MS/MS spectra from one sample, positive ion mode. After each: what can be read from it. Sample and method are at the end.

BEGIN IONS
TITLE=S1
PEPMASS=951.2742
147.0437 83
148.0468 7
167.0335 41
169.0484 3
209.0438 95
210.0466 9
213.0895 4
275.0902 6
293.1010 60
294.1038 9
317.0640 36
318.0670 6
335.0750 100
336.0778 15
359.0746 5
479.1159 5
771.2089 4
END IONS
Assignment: C43H51O24+; most likely C43H50O24 as [M+H]+. No structure assigned. Class: Flavonoids. Confidence 0.81. RT = 303 s

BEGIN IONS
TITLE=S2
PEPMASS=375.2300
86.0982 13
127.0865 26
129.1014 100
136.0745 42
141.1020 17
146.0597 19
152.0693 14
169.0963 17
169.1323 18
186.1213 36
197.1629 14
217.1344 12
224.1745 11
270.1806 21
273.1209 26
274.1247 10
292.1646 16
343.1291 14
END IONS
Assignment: No confident formula. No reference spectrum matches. RT = 303 s

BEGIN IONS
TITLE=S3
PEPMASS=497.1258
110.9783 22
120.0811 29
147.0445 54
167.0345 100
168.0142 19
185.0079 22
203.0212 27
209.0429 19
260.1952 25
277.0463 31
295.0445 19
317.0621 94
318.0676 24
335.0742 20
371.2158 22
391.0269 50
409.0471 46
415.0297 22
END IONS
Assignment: Precursor loses C6H10O5 to 335.0742, C6H12O6 to 317.0621. Low-mass fragments fit 120.0811 C8H10N+. Commonly read as 120.0811 (phenylalanine immonium), though other structures fit. No confident formula. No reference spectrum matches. RT = 304 s

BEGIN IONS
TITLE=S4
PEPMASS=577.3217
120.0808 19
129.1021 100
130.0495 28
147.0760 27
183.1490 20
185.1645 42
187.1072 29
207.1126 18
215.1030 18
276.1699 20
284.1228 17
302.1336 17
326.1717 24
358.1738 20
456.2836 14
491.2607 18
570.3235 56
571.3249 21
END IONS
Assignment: No confident formula. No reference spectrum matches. RT = 304 s

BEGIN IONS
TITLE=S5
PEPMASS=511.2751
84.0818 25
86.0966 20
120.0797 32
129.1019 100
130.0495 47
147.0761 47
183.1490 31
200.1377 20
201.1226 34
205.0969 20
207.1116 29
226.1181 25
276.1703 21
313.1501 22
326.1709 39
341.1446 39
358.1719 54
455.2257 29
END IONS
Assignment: Low-mass fragments fit 86.0966 C5H12N+, 84.0818 C5H10N+. Commonly read as 86.0966 (leucine or isoleucine immonium), 84.0818 (lysine or pipecolate immonium), though other structures fit. No confident formula. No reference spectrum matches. RT = 305 s

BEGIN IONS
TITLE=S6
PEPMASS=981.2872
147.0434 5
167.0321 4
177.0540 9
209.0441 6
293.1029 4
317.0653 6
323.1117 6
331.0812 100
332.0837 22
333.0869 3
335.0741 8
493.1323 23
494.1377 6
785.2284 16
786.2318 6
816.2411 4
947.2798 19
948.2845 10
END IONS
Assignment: Tentative composition C44H53O25+. Confidence 0.63. RT = 308 s

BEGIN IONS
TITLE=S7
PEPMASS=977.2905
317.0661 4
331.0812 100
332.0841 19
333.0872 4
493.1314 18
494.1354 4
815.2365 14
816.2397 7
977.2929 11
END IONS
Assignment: Precursor loses C6H10O5 to 815.2365. [M]+ of C45H53O24; a weak lead is COc1cc(C=CC(=O)OC2C(C)OC(OCC3OC(Oc4cc5c(OC6OC(CO)C(O)C(O)C6O)cc(O)cc5[o+]c4-c4cc(OC)c(O)c(OC)c4)C(O)C(O)C3O)C(O)C2O)ccc1O or something close to it. Class: Flavonoids. Confidence 0.52. RT = 309 s

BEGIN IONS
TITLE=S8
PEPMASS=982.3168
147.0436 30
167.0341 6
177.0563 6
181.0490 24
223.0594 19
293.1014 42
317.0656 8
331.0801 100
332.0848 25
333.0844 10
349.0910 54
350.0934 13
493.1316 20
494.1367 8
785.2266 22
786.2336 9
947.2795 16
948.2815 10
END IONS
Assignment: Precursor loses H2O + NH3 to 947.2795. Tentative composition C44H56NO24+. Another ion of the same compound would help confirm this. Confidence 0.89. RT = 310 s

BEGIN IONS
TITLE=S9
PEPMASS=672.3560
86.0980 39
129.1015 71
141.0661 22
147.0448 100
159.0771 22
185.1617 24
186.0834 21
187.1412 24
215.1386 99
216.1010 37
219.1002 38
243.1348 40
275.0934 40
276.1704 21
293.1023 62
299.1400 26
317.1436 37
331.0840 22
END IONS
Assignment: Low-mass fragments fit 86.0980 C5H12N+. Commonly read as 86.0980 (leucine or isoleucine immonium), though other structures fit. No confident formula. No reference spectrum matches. RT = 310 s

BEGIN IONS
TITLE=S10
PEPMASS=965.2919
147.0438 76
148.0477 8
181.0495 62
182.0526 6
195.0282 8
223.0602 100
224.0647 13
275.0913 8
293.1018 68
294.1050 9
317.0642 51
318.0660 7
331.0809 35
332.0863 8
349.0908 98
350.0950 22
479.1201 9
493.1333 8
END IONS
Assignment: C44H53O24+; most likely C44H52O24 as [M+H]+. No structure assigned. Confidence 0.87. RT = 311 s

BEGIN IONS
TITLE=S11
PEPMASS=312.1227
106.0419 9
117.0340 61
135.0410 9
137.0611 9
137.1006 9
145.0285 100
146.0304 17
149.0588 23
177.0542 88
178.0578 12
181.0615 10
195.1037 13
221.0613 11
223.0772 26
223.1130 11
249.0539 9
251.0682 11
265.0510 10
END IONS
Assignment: Precursor loses C3H9NO2 to 221.0613. C18H18NO4+; most likely C18H17NO4 as [M+H]+. No structure assigned. Confidence 0.82. RT = 315 s.
Ranked candidates: N-trans-Feruloyloctopamine, COc1cc(C=CC(=O)NCC(O)c2ccc(O)cc2)ccc1O as [M+H-H2O]+ (0.09); Feruloyl dehydrotyramine, COc1cc(C=CC(=O)N=CCc2ccc(O)cc2)ccc1O as [M+H]+ (0.09); something else (0.82)

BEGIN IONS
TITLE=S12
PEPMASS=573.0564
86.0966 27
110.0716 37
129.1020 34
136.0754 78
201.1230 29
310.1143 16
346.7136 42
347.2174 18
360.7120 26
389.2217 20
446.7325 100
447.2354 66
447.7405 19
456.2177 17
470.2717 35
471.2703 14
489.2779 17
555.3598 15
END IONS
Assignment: Low-mass fragments fit 86.0966 C5H12N+. Commonly read as 86.0966 (leucine or isoleucine immonium), though other structures fit. No confident formula. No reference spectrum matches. RT = 317 s

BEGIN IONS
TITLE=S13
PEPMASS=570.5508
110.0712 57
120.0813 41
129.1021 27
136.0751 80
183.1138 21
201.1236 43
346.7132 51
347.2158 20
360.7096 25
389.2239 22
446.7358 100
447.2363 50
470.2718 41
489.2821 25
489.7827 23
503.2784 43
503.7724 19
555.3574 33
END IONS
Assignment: Low-mass fragments fit 120.0813 C8H10N+. Commonly read as 120.0813 (phenylalanine immonium), though other structures fit. No confident formula. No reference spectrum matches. RT = 317 s

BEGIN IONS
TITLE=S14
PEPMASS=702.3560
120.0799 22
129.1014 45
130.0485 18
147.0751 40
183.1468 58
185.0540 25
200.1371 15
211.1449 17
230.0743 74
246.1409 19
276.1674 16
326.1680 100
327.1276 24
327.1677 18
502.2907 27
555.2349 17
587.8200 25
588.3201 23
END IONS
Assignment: Low-mass fragments fit 147.0751 C5H11N2O3+. No confident formula. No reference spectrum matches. RT = 322 s

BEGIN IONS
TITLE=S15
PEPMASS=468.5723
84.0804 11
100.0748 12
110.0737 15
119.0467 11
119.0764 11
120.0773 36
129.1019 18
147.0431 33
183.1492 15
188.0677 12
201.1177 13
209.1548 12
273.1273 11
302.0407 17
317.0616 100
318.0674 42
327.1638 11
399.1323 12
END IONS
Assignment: Low-mass fragments fit 84.0804 C5H10N+. No confident formula. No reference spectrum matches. RT = 322 s

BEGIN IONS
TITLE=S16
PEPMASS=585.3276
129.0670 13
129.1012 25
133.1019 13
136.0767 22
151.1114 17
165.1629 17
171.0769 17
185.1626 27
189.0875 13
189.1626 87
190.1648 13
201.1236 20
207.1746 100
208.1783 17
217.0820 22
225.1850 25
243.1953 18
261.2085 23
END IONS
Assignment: Low-mass fragments fit 133.1019 C10H13+. No confident formula. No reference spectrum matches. RT = 327 s

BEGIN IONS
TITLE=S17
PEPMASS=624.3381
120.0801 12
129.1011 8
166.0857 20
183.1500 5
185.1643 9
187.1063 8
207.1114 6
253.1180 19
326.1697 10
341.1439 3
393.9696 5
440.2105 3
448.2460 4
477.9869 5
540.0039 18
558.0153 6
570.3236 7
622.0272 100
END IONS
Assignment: Tentative composition C32H50NO11+. This spectrum alone may not be enough to confirm it. Some main peaks are unassigned, so the spectrum may be mixed. RT = 328 s

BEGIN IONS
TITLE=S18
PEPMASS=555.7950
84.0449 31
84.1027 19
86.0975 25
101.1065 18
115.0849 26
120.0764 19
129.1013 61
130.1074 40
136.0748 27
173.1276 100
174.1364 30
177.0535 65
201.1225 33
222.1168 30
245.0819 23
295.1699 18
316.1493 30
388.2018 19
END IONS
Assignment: Low-mass fragments fit 101.1065 C5H13N2+, 86.0975 C5H12N+, 84.0449 C4H6NO+. Commonly read as 86.0975 (leucine or isoleucine immonium), 84.0449 (glutamate or glutamine fragment), though other structures fit. No confident formula. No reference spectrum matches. RT = 329 s

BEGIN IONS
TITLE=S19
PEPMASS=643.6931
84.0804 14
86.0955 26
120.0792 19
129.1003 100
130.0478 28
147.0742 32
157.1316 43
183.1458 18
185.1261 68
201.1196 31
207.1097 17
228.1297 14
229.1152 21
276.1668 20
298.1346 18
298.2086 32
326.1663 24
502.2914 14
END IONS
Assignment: Low-mass fragments fit 86.0955 C5H12N+, 84.0804 C5H10N+. Commonly read as 86.0955 (leucine or isoleucine immonium), though other structures fit. No confident formula. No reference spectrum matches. RT = 331 s

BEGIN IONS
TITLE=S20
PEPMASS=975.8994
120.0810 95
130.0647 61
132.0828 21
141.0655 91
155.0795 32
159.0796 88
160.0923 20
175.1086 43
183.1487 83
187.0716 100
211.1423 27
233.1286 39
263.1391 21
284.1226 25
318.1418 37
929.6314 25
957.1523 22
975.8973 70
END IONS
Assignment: Low-mass fragments fit 120.0810 C8H10N+. Commonly read as 120.0810 (phenylalanine immonium), though other structures fit. No confident formula. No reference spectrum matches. RT = 336 s

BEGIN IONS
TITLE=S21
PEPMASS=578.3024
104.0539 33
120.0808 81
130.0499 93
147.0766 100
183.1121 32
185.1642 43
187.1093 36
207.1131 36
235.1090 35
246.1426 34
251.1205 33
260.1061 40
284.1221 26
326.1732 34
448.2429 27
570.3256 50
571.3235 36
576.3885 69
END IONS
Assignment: Low-mass fragments fit 120.0808 C8H10N+. Commonly read as 120.0808 (phenylalanine immonium), though other structures fit. No confident formula. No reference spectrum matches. RT = 337 s

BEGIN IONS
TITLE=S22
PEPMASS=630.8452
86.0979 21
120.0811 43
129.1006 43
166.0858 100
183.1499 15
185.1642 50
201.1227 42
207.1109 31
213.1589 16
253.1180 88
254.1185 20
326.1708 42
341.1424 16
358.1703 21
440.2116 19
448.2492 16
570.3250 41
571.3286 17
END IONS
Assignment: Low-mass fragments fit 120.0811 C8H10N+, 86.0979 C5H12N+. Commonly read as 120.0811 (phenylalanine immonium), 86.0979 (leucine or isoleucine immonium), though other structures fit. No confident formula. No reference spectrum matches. RT = 338 s

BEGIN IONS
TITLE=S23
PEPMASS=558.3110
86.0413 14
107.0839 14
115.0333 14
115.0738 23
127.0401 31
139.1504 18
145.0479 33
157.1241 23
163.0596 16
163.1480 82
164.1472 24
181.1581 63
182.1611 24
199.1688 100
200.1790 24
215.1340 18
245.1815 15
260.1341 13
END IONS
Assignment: C24H48NO13+; most likely C24H44O13 as [M+NH4]+. No structure assigned. A better scan would help confirm this. Confidence 0.90. RT = 339 s

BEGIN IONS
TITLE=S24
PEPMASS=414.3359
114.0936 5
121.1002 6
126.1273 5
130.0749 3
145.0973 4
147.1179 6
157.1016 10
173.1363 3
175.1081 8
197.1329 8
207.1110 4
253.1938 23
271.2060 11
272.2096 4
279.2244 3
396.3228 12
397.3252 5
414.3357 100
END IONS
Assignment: Precursor loses H2O to 396.3228. [M+H]+ of C27H43NO2; a weak lead is Solasodine, CC1CCC2(NC1)OC1CC3C4CC=C5CC(O)CCC5(C)C4CCC3(C)C1C2C or something close to it. Class: Steroids and steroid derivatives. Confidence 0.56. RT = 343 s.
Ranked candidates for C27H43NO2 [M+H]+: Solasodine, CC1CCC2(NC1)OC1CC3C4CC=C5CC(O)CCC5(C)C4CCC3(C)C1C2C (0.32); CC1CCC2(NC1)OC1CC3C4C=CC5CC(O)CCC5(C)C4CCC3(C)C1C2C (0.16); CC1CCNC2(C1)OC1CC3C4CC=C5CC(O)CCC5(C)C4CCC3(C)C1C2C (0.15); CC1CCC2(NC1)OC1CC3C4CC=C5CC(O)CCC5(C)C4CCC3C1(C)C2C (0.05); CC1CCC2(NC1)OC1CC3C4CCC5CC(O)=CCC5(C)C4CCC3(C)C1C2C (0.03); something else (0.29)

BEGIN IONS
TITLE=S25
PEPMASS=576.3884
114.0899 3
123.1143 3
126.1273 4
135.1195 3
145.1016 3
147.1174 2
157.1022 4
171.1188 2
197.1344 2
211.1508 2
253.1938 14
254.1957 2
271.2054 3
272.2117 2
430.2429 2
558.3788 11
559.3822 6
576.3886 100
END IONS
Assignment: Precursor loses H2O to 558.3788. Tentative composition C33H54NO7+. Confidence 0.69. RT = 344 s.
Ranked candidates for C33H53NO7 [M+H]+: 3beta-{O-glucopyranosyloxy}-22alphaN-spirosol-5-ene, CC1CCC2(NC1)OC1CC3C4CC=C5CC(OC6OC(CO)C(O)C(O)C6O)CCC5(C)C4CCC3(C)C1C2C (0.50); something else (0.50)

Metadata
Organism: Solanum tuberosum
Instrument: maXis Impact
Study design: Metabolites of potato tubers were profiled by C18 LC-MS/MS in positive mode. Six potato types with white, red or purple flesh were compared after six processing methods (raw, baked, fried, chipped, microwaved, steamed), with three replicates each.
Method: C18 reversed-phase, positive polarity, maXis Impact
Flesh color: Purple
Treatment: Microwaved
Material: potato tuber
Strain: All Blue
Project: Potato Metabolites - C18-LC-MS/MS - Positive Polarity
Keywords: Potato metabolites
